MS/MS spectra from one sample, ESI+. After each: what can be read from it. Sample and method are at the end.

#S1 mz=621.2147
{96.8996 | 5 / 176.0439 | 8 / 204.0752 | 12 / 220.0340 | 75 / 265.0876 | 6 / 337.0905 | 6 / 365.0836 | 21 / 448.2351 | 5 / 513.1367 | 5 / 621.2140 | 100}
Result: C28H38NaO14+; most likely C28H38O14 as [M+Na]+. No structure assigned. This scan alone may not settle the call. Retention time: 193 s.
Annotated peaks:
- m/z 621.2140 precursor
- m/z 365.0836 C15H18NaO9+
- m/z 220.0340 C9H9NaO5+•
- m/z 204.0752 C10H13NaO3+•
- m/z 176.0439 C8H9NaO3+•

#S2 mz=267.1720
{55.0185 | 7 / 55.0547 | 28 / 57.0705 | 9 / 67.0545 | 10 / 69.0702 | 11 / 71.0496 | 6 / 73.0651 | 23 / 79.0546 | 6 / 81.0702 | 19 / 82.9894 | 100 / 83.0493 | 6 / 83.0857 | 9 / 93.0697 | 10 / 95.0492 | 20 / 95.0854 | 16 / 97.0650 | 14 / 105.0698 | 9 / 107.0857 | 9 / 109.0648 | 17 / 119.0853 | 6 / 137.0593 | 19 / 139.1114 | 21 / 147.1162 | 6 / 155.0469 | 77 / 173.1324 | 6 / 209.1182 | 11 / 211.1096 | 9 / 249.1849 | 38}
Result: Best ion formula, uncertain: C12H28O4P+. This spectrum alone may not be enough to confirm it. Retention time: 308 s.
Annotated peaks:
- m/z 211.1096 C8H20O4P+ loss of C4H8
- m/z 155.0469 C4H12O4P+ loss of C8H16
- m/z 147.1162 C11H15+ loss of CH13O4P
- m/z 139.1114 C9H15O+ loss of C3H13O3P
- m/z 119.0853 C9H11+ loss of C3H17O4P
- m/z 109.0648 C7H9O+ loss of C5H19O3P
- m/z 107.0857 C8H11+ loss of C4H17O4P
- m/z 105.0698 C8H9+ loss of C4H19O4P
- m/z 97.0650 C6H9O+ loss of C6H19O3P
- m/z 95.0854 C7H11+ loss of C5H17O4P
- m/z 95.0492 C6H7O+ loss of C6H21O3P
- m/z 93.0697 C7H9+ loss of C5H19O4P
- m/z 83.0857 C6H11+ loss of C6H17O4P
- m/z 83.0493 C5H7O+ loss of C7H21O3P
- m/z 82.9894 H4O3P+ loss of C12H24O
- m/z 81.0702 C6H9+ loss of C6H19O4P
- m/z 79.0546 C6H7+ loss of C6H21O4P
- m/z 73.0651 C4H9O+ loss of C8H19O3P
- m/z 71.0496 C4H7O+ loss of C8H21O3P
- m/z 69.0702 C5H9+ loss of C7H19O4P
- m/z 67.0545 C5H7+
- m/z 57.0705 C4H9+
- m/z 55.0547 C4H7+
- m/z 55.0185 C3H3O+
Ranked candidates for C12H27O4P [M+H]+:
- Tributyl phosphate, CCCCOP(=O)(OCCCC)OCCCC (21%)
- Triisobutyl phosphate, CC(C)COP(=O)(OCC(C)C)OCC(C)C (3%)
- not listed (76%)

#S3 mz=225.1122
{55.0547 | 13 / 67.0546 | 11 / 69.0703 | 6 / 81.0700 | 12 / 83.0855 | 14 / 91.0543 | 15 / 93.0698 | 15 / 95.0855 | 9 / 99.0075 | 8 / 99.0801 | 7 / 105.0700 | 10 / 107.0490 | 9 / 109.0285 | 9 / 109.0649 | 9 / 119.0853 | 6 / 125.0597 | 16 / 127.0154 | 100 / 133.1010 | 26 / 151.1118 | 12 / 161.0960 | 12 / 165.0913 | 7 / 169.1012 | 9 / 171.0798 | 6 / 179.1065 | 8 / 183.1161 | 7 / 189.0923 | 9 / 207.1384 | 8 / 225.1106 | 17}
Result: C12H17O4+; most likely C12H16O4 as [M+H]+. No structure assigned. Retention time: 300 s.
Annotated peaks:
- m/z 225.1106 precursor
- m/z 179.1065 C11H15O2+ loss of CH2O2
- m/z 171.0798 C12H11O+ loss of 3 H2O
- m/z 165.0913 C10H13O2+ loss of C2H4O2
- m/z 161.0960 C11H13O+ loss of CH2O2 + H2O
- m/z 151.1118 C10H15O+ loss of C2H2O3
- m/z 133.1010 C10H13+ loss of C2H4O4
- m/z 125.0597 C7H9O2+ loss of C5H8O2
- m/z 119.0853 C9H11+ loss of C3H6O4
- m/z 109.0649 C7H9O+ loss of C5H8O3
- m/z 109.0285 C6H5O2+ loss of C6H12O2
- m/z 107.0490 C7H7O+ loss of C5H10O3
- m/z 105.0700 C8H9+ loss of C4H8O4
- m/z 99.0801 C6H11O+ loss of C6H6O3
- m/z 99.0075 C4H3O3+ loss of C8H14O
- m/z 95.0855 C7H11+ loss of C5H6O4
- m/z 93.0698 C7H9+ loss of C5H8O4
- m/z 91.0543 C7H7+ loss of C5H10O4
- m/z 83.0855 C6H11+ loss of C6H6O4
- m/z 81.0700 C6H9+ loss of C6H8O4
- m/z 69.0703 C5H9+ loss of C7H8O4
- m/z 67.0546 C5H7+ loss of C7H10O4
- m/z 55.0547 C4H7+ loss of C8H10O4

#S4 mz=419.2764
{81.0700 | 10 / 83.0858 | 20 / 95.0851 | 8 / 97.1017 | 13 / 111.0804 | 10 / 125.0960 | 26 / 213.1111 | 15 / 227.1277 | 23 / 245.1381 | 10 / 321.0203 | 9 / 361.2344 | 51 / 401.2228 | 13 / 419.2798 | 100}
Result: Fragments with one fitting formula: 125.0960 C8H13O+, 111.0804 C7H11O+, 97.1017 C7H13+, 95.0851 C7H11+, 83.0858 C6H11+, 81.0700 C6H9+. Ranked ion formulas (unconfirmed): C23H40NaO5+ (78% of fragment height). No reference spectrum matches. Retention time: 262 s.

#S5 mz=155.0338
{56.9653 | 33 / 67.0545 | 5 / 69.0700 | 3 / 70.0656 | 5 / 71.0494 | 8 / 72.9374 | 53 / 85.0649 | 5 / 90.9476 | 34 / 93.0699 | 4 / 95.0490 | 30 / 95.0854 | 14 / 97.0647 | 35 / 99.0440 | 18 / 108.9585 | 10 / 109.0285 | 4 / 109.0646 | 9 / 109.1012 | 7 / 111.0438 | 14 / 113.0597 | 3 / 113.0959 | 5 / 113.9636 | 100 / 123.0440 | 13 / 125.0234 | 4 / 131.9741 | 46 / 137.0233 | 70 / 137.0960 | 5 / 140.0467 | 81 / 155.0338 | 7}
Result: Ion formula C7H7O4+; adduct and structure open. Much of the strong signal is not assigned to this ion. Retention time: 43 s.

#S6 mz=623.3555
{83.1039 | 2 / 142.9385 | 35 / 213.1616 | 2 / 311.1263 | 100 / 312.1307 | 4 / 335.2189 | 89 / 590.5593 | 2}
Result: Best ion formula, uncertain: C35H52NaO8+. This ion alone may not settle the call. Retention time: 341 s.
Annotated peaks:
- m/z 335.2189 C18H32NaO4+
- m/z 311.1263 C17H20NaO4+

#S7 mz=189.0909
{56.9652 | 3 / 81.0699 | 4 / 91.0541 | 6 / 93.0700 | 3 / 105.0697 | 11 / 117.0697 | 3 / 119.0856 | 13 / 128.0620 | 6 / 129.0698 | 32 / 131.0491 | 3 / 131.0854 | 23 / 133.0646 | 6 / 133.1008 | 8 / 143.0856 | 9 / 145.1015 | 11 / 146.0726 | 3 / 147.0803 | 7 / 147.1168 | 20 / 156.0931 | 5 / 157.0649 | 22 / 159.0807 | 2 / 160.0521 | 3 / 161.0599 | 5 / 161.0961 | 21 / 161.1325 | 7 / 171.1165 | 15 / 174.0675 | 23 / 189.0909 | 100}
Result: Ion formula C12H13O2+; adduct and structure open. This scan alone may not settle the call. Retention time: 216 s.
Annotated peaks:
- m/z 189.0909 precursor
- m/z 174.0675 C11H10O2+•
- m/z 161.0961 C11H13O+ loss of CO
- m/z 161.0599 C10H9O2+ loss of C2H4
- m/z 160.0521 C10H8O2+•
- m/z 159.0807 C11H11O+ loss of CH2O
- m/z 157.0649 C11H9O+ loss of CH4O
- m/z 147.0803 C10H11O+ loss of C2H2O
- m/z 145.1015 C11H13+ loss of CO2
- m/z 143.0856 C11H11+ loss of CH2O2
- m/z 133.1008 C10H13+ loss of C2O2
- m/z 133.0646 C9H9O+ loss of C3H4O
- m/z 131.0854 C10H11+ loss of C2H2O2
- m/z 131.0491 C9H7O+ loss of C3H6O
- m/z 129.0698 C10H9+ loss of C2H4O2
- m/z 128.0620 C10H8+•
- m/z 119.0856 C9H11+ loss of C3H2O2
- m/z 117.0697 C9H9+ loss of C3H4O2
- m/z 105.0697 C8H9+ loss of C4H4O2
- m/z 93.0700 C7H9+ loss of C5H4O2
- m/z 91.0541 C7H7+ loss of C5H6O2
- m/z 81.0699 C6H9+ loss of C6H4O2

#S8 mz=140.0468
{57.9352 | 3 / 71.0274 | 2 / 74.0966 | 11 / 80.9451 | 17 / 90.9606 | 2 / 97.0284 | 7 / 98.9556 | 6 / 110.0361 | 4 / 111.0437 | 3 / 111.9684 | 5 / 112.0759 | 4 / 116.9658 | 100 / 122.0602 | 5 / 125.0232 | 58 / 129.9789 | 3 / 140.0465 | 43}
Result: Fragments with one fitting formula: 125.0232 C6H5O3+, 97.0284 C5H5O2+. Formula: undetermined. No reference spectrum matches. Retention time: 48 s.

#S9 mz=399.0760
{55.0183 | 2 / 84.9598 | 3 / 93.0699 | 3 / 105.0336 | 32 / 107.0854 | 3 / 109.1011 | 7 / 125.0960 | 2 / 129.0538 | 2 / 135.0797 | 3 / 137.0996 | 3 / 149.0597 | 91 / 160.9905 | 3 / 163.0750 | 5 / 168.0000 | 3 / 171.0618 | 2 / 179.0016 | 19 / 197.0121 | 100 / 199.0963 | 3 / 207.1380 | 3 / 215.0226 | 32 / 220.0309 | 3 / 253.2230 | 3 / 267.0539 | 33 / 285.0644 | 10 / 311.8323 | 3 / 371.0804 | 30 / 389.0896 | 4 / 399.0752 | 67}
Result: Losses from the precursor: CO to 371.0804. Fragments with one fitting formula: 109.1011 C8H13+. Ranked ion formulas (unconfirmed): C18H15N4O5S+ (90% of fragment height). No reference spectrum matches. Retention time: 352 s.

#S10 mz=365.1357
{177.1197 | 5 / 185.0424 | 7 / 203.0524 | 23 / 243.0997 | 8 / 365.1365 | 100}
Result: Best ion formula, uncertain: C17H22N3O4S+. The selected precursor is its M+1 isotope peak. Retention time: 29 s.

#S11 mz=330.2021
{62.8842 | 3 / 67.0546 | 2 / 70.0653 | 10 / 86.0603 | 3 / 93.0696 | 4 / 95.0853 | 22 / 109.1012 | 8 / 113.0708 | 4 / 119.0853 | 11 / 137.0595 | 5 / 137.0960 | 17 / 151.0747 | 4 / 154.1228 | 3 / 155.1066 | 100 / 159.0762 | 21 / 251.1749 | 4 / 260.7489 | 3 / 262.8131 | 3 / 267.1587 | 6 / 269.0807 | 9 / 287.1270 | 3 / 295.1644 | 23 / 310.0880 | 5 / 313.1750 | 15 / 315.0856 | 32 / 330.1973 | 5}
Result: Tentatively 5-(carbamoylamino)-2-(8-oxononanoylamino)pentanoic acid, CC(=O)CCCCCCC(=O)NC(CCCNC(N)=O)C(=O)O or a related isomer (C15H27N3O5, [M+H]+). Retention time: 198 s.
Annotated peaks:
- m/z 313.1750 C15H25N2O5+ loss of NH3
- m/z 295.1644 C15H23N2O4+ loss of H2O + NH3
- m/z 159.0762 C6H11N2O3+ loss of C9H17NO2
- m/z 155.1066 C9H15O2+ loss of C6H13N3O3
- m/z 151.0747 C9H11O2+ loss of C6H17N3O3
- m/z 137.0960 C9H13O+ loss of C6H15N3O4
- m/z 137.0595 C8H9O2+ loss of C7H19N3O3
- m/z 119.0853 C9H11+
- m/z 109.1012 C8H13+
- m/z 95.0853 C7H11+
- m/z 70.0653 C4H8N+
Ranked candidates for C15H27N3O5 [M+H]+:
- 5-(carbamoylamino)-2-(8-oxononanoylamino)pentanoic acid, CC(=O)CCCCCCC(=O)NC(CCCNC(N)=O)C(=O)O (13%)
- not listed (87%)

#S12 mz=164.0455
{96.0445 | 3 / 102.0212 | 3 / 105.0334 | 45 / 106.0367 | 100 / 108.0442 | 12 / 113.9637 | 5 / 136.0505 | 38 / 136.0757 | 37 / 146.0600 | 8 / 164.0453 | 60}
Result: C7H6N3O2+; most likely C7H5N3O2 as [M+H]+. No structure assigned. Retention time: 49 s.

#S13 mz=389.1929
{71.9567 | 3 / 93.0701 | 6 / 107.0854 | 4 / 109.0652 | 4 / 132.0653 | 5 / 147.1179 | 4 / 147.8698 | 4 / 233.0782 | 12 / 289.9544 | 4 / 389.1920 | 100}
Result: Best ion formula, uncertain: C20H30NaO6+. Retention time: 337 s.
Annotated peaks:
- m/z 389.1920 precursor
- m/z 233.0782 C11H14NaO4+ loss of C9H16O2
- m/z 109.0652 C7H9O+
- m/z 107.0854 C8H11+
- m/z 93.0701 C7H9+

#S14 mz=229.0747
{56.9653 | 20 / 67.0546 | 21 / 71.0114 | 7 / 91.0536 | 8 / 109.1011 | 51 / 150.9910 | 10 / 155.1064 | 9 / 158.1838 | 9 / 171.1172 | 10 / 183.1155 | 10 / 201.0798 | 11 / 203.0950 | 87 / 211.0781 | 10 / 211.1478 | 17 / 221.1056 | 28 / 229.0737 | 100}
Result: Losses from the precursor: CO to 201.0798. Fragments with one fitting formula: 155.1064 C9H15O2+, 109.1011 C8H13+, 91.0536 C7H7+, 67.0546 C5H7+. Formula: undetermined. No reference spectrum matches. Retention time: 240 s.

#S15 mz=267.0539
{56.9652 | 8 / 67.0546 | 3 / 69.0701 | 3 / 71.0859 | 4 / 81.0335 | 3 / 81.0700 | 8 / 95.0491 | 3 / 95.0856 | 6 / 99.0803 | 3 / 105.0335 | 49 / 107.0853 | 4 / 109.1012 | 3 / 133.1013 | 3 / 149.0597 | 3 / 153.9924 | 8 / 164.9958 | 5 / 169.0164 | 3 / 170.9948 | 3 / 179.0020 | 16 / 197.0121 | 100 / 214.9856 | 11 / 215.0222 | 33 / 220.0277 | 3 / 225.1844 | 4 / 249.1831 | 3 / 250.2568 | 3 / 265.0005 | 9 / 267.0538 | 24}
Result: Fragments with one fitting formula: 95.0856 C7H11+, 81.0700 C6H9+. Formula: undetermined. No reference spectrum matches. Retention time: 352 s.

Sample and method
Source given for the study: environmental samples
Mass spectrometer: Q Exactive
This injection: method: C18 reversed-phase, positive mode, Q Exactive DDA
Dataset: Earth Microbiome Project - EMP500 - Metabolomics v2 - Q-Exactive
